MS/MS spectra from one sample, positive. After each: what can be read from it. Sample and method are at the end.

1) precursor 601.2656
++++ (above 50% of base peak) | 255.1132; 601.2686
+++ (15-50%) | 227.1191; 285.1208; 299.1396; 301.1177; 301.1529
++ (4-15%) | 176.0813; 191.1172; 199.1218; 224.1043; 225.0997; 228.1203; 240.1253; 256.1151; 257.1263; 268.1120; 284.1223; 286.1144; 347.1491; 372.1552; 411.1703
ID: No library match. Formula: undetermined. tR 3.9 min.

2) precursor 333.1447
++++ (above 50% of base peak) | 255.1095 [C12H17NO5+•]; 333.1444 [C17H21N2O5+ precursor]
+++ (15-50%) | 174.0916 [C11H12NO+ loss of C6H9NO4]; 191.0824; 214.1047; 216.1024 [C13H14NO2+ loss of C4H7NO3]; 227.1173 [C14H15N2O+ loss of C3H6O4]; 232.1192 [C13H16N2O2+•]; 256.1155; 301.1149; 315.1364
++ (4-15%) | 152.0684; 162.0879; 186.0947; 192.0839; 210.1027 [C15H14O+•]; 212.0875; 215.1192; 243.1244 [C15H17NO2+•]; 268.0878; 291.0458; 331.2128
ID: Ion formula probably C17H21N2O5+. This scan alone may not settle the call. (p = 0.88). tR 3.9 min.

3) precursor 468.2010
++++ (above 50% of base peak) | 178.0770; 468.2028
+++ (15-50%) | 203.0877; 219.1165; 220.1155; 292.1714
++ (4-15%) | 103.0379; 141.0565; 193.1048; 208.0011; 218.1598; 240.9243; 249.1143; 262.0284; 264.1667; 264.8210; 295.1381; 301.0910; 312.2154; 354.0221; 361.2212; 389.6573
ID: Ion formula C26H30NO7+; adduct and structure open. This scan alone may not settle the call. tR 4.0 min.

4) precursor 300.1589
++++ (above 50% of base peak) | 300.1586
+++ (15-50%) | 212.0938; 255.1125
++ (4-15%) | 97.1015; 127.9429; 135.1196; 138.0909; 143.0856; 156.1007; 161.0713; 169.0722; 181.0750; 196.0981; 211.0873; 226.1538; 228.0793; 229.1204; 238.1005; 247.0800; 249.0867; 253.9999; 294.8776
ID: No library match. Formula: undetermined. Small ions: 143.0856 C11H11+, 138.0909 C8H12NO+. tR 4.0 min.

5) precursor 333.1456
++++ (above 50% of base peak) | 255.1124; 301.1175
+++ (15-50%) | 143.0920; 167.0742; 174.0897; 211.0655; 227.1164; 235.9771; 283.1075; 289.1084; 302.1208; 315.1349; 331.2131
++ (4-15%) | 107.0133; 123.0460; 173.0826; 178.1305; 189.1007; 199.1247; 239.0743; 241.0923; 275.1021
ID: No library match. Formula: undetermined. Precursor loses H2O to 315.1349. Small ions: 143.0920 C5H11N4O+. tR 4.0 min.

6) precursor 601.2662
++++ (above 50% of base peak) | 601.2646 [C33H37N4O7+ precursor]
+++ (15-50%) | 255.1112; 285.1235 [C16H17N2O3+]; 301.1182 [C16H17N2O4+]; 301.1541 [C17H21N2O3+]
++ (4-15%) | 184.1117 [C13H14N+]; 198.1129 [C10H16NO3+]; 212.0984; 225.1017 [C14H13N2O+]; 227.1191; 241.0923 [C9H13N4O4+]; 256.1166; 257.1270 [C15H17N2O2+]; 268.1112 [C20H14N+]; 283.1102 [C21H15O+]; 284.1271 [C17H18NO3+]; 286.1244; 299.1364 [C14H21NO6+•]; 300.1444 [C14H22NO6+]; 302.1216; 411.1542 [C22H23N2O6+ loss of C11H14N2O]
+ (below 4%) | 302.1557
ID: C33H37N4O7+; most likely C33H36N4O7 as [M+H]+. No structure assigned. (p = 0.93). tR 4.0 min.

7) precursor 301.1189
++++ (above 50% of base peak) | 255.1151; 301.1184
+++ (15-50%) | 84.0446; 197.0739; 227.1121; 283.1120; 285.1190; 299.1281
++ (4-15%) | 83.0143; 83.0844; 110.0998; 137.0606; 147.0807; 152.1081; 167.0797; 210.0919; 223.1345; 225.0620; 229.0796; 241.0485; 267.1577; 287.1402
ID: Ion formula C16H17N2O4+; adduct and structure open. This scan alone may not settle the call. tR 4.0 min.

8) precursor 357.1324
++++ (above 50% of base peak) | 264.0537 [C9H14NO6S+ loss of C3H11NO2]; 282.0643 [C9H16NO7S+ loss of C3H9NO]
+++ (15-50%) | 127.0381 [C6H7O3+]; 184.0971 [C9H14NO3+ loss of C3H11NO5S]; 185.0809 [C9H13O4+ loss of C3H12N2O4S]; 224.0250 [C9H8N2O3S+•]; 265.0580; 322.0963; 340.1064
++ (4-15%) | 97.0263; 99.0422; 107.0502; 113.0588 [C6H9O2+]; 126.0536; 143.0680; 163.9972; 167.0709; 188.9835; 206.0116; 283.0639; 284.0578; 323.0991
ID: Likely topiramate, CC1(C)OC2COC3(COS(N)(=O)=O)OC(C)(C)OC3C2O1 or a close isomer (C12H21NO8S, [M+NH4]+). (p = 0.87). tR 4.0 min.
Chance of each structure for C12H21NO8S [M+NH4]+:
topiramate, CC1(C)OC2COC3(COS(N)(=O)=O)OC(C)(C)OC3C2O1 87%
not listed 13%

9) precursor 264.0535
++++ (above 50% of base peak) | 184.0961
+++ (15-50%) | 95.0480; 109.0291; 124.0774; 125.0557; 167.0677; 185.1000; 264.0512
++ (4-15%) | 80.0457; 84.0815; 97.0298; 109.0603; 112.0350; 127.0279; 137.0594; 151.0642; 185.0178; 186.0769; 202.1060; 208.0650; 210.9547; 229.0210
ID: Ion formula probably C9H14NO6S+. tR 4.0 min.

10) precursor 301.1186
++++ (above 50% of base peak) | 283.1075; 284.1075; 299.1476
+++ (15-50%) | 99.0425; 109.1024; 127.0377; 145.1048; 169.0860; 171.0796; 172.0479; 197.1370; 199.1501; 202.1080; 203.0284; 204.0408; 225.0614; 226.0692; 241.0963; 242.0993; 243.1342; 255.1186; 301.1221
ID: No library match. Formula: undetermined. Precursor loses H2O to 283.1075, C2H4O2 to 241.0963. Small ions: 171.0796 C12H11O+, 169.0860 C9H13O3+. tR 4.0 min.

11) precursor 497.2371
++++ (above 50% of base peak) | 303.1954 [C19H27O3+ loss of C6H10O7]
+++ (15-50%) | 239.1792 [C18H23+]; 257.1909; 285.1852 [C19H25O2+]; 304.2026 [C19H28O3+•]; 321.2061 [C19H29O4+ loss of C6H8O6]
++ (4-15%) | 117.0684; 141.0206; 143.0844 [C11H11+]; 157.1015 [C12H13+]; 159.1149; 199.1516; 200.1475; 209.1333; 227.1425 [C16H19O+]; 258.1911; 305.2033; 322.2114
+ (below 4%) | 160.1172; 201.1265; 245.1516; 286.1856
ID: C25H37O10+; most likely C25H36O10 as [M+H]+. No structure assigned. (p = 0.87). tR 4.1 min.

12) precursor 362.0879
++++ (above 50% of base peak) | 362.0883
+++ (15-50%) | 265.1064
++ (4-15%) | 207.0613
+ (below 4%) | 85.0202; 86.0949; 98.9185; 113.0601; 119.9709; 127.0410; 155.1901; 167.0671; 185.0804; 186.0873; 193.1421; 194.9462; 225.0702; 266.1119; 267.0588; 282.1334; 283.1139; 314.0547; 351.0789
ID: [M+Na]+ of C12H21NO8S; a weak lead is topiramate, CC1(C)OC2COC3(COS(N)(=O)=O)OC(C)(C)OC3C2O1 or something close to it. tR 4.1 min.

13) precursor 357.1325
++++ (above 50% of base peak) | 264.0539 [C9H14NO6S+ loss of C3H11NO2]
+++ (15-50%) | 127.0387 [C6H7O3+]; 184.0966 [C9H14NO3+ loss of C3H11NO5S]; 185.0815; 282.0642 [C9H16NO7S+ loss of C3H9NO]; 340.1062 [C12H22NO8S+ loss of NH3]
++ (4-15%) | 99.0438 [C5H7O2+]; 113.0606; 167.0700 [C9H11O3+ loss of C3H14N2O5S]; 188.9845 [C6H5O5S+ loss of C6H20N2O3]; 206.0091; 224.0218 [C6H10NO6S+ loss of C6H15NO2]; 265.0560; 322.0972; 357.1309 [C12H25N2O8S+ precursor]
+ (below 4%) | 81.0328; 101.0597; 126.0547; 145.0467; 186.0826; 323.1001; 324.1071
ID: Likely topiramate, CC1(C)OC2COC3(COS(N)(=O)=O)OC(C)(C)OC3C2O1 or a close isomer (C12H21NO8S, [M+NH4]+). (p = 0.89). tR 4.1 min.
Chance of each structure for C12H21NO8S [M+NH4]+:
topiramate, CC1(C)OC2COC3(COS(N)(=O)=O)OC(C)(C)OC3C2O1 89%
not listed 11%

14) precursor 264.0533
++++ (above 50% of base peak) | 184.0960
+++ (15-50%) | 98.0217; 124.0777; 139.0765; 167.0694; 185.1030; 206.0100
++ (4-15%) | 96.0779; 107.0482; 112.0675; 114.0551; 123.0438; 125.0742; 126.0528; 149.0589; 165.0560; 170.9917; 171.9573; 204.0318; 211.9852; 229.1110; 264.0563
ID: Ion formula probably C9H14NO6S+. tR 4.1 min.

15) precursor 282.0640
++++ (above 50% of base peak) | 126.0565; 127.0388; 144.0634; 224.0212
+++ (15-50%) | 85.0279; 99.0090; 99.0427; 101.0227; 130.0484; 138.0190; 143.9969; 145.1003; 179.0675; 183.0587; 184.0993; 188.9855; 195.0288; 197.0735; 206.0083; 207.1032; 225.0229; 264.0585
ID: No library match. Formula: undetermined. Small ions: 127.0388 C6H7O3+, 101.0227 C4H5O3+, 85.0279 C4H5O2+. tR 4.1 min.

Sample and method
Organism: Homo sapiens
Instrument: maXis 4G
Preparation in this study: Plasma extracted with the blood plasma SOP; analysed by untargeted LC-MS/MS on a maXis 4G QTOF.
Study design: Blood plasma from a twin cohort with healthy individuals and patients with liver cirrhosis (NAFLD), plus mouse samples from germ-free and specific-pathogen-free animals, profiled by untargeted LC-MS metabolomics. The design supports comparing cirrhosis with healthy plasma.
Clinical group: healthy
Material: blood plasma
Study: Nobel twin study blood plasma
